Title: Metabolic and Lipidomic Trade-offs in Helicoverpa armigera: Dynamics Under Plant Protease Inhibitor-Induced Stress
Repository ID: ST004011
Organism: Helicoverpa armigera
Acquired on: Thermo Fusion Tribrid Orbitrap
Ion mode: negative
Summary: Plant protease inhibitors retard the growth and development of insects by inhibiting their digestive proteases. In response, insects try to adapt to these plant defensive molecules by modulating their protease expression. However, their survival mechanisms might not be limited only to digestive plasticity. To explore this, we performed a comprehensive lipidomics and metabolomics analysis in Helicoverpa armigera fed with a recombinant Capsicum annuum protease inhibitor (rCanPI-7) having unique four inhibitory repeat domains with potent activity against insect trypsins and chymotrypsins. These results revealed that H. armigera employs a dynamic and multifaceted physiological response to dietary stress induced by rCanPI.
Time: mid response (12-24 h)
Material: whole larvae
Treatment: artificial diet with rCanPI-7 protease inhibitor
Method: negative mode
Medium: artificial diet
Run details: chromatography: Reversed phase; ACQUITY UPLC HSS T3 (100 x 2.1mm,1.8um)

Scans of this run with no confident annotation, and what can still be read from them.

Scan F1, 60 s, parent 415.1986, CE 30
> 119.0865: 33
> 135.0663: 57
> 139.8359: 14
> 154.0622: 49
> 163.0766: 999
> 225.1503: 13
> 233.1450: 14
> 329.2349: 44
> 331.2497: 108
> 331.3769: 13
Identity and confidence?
Tentative formulas, best first: C21H27N4O5- (60% of fragment height).

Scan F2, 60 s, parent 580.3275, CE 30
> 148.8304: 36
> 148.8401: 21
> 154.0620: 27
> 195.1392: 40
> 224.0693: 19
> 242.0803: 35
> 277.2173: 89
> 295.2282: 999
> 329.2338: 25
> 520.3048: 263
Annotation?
A weak lead: LPC 18:2;O, C26H50NO8P, [M+HCOO]-.
Peak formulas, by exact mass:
m/z 195.1392 C12H19O2-
m/z 277.2173 C18H29O2-
m/z 295.2282 C18H31O3-
m/z 520.3048 C25H47NO8P- (loss of C2H4O2)

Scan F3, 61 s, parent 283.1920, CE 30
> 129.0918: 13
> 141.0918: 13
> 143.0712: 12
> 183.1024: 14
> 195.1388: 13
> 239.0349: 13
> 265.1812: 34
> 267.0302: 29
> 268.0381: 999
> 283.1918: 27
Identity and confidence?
Composition C16H27O4-; not identified further. A better scan would help confirm this. Some main peaks are unassigned, so the spectrum may be mixed. The spectrum may be mixed.
